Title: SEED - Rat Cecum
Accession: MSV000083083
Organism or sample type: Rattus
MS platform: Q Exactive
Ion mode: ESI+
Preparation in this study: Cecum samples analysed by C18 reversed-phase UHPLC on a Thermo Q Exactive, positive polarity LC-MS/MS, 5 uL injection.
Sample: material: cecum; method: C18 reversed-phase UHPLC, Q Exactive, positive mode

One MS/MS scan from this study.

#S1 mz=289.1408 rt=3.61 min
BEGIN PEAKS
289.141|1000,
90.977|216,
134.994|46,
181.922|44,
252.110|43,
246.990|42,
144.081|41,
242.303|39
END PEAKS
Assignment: Tentative composition C15H22NaO4+. This ion alone may not settle the call.
